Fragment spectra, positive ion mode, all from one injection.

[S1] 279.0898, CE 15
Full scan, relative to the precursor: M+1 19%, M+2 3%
- large, above 30% of base peak: 201.0436 [C12H10OP+]; 279.0905 [C18H16OP+ precursor]
- medium, 5-30%: 95.0034; 129.0683; 153.0700; 173.0491; 183.0309; 183.0367; 201.9966; 202.0463; 218.9408
- small, below 5%: 77.0366; 115.0550; 128.0615; 140.9669; 141.0682; 145.0203; 152.0600; 154.0744; 159.1147; 171.0334; 203.1618; 208.8209; 222.8730; 223.1417; 230.2889; 264.2182
ID: Tentatively Triphenylphosphine oxide, O=P(c1ccccc1)(c1ccccc1)c1ccccc1 (C18H15OP, [M+H]+). A better scan would help confirm this. Retention 0.7 min.
Candidates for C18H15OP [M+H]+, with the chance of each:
  Triphenylphosphine oxide, O=P(c1ccccc1)(c1ccccc1)c1ccccc1 (69%)
  something else (31%)

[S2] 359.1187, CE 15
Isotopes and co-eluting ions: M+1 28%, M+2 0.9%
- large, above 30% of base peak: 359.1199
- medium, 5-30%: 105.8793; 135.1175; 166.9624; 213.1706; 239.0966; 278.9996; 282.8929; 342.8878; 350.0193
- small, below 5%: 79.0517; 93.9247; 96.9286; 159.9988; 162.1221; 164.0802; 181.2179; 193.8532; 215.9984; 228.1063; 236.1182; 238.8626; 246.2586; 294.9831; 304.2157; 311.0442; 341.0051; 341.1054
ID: Mass differences fit H2O to 341.1054. By mass alone: 135.1175 C10H15+. Retention 0.7 min.

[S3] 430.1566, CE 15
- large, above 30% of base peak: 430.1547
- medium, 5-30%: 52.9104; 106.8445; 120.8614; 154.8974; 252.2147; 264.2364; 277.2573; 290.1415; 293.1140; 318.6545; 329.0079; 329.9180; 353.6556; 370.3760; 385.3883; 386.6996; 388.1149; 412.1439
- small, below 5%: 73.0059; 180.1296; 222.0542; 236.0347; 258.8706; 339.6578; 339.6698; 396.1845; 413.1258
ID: Mass differences fit NH3 to 413.1258, H2O to 412.1439. Retention 0.8 min.

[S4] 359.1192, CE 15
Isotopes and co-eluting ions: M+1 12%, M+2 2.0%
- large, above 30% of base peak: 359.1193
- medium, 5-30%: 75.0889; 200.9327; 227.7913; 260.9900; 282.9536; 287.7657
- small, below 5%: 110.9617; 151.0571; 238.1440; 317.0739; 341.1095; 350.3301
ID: Mass differences fit H2O to 341.1095, C3H6 to 317.0739. Retention 0.4 min.

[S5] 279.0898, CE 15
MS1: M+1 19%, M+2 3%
- large, above 30% of base peak: 201.0446 [C12H10OP+]; 279.0901 [C18H16OP+ precursor]
- medium, 5-30%: 128.0873; 133.0224; 136.0059; 171.0310; 173.0492; 183.0323; 200.1463; 202.0462; 257.8585; 265.1002
- small, below 5%: 68.9876; 95.0037; 96.8837; 144.9071; 147.1702; 151.0518; 152.1439; 157.0174; 160.9023; 174.0554; 176.7838; 200.9274; 201.0099; 202.9668; 213.1873; 220.9383
ID: Tentatively Triphenylphosphine oxide, O=P(c1ccccc1)(c1ccccc1)c1ccccc1 (C18H15OP, [M+H]+). Retention 0.7 min.
Candidates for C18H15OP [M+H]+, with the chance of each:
  Triphenylphosphine oxide, O=P(c1ccccc1)(c1ccccc1)c1ccccc1 (58%)
  something else (42%)

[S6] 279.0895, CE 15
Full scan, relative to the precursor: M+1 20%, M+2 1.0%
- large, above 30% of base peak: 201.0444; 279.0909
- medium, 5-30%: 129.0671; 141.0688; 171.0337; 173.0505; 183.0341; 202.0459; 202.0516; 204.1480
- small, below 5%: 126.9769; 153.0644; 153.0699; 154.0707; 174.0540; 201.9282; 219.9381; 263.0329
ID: Likely iron adduct ion: FeC14H23S+. Retention 0.6 min.

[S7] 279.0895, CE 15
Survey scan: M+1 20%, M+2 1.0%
- large, above 30% of base peak: 201.0434 [C12H10OP+]; 279.0895 [C18H16OP+ precursor]
- medium, 5-30%: 60.0673; 95.0034; 117.9981; 127.8551; 199.2113
- small, below 5%: 62.0483; 62.0870; 93.0818; 95.0464; 97.8712; 118.9715; 145.0197; 146.0831; 153.0699; 156.8861; 172.0368; 172.1813; 173.0474; 173.0544; 183.0343; 198.9147; 201.0786; 202.0493; 213.8451; 217.1884; 241.0938
ID: Tentatively Triphenylphosphine oxide, O=P(c1ccccc1)(c1ccccc1)c1ccccc1 (C18H15OP, [M+H]+). A better scan would help confirm this. Retention 0.5 min.
Candidates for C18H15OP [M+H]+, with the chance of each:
  Triphenylphosphine oxide, O=P(c1ccccc1)(c1ccccc1)c1ccccc1 (70%)
  something else (30%)

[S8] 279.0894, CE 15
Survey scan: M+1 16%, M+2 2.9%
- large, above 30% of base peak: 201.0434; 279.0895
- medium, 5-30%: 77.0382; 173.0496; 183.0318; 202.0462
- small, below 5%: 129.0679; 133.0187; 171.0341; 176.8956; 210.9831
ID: Mass differences fit C6H6 to 201.0434. Tentative formulas, best first: C12H15N4O2S+ 0.26. Retention 0.4 min.

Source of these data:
Mass spectrometer: Waters SYNAPT G2-S
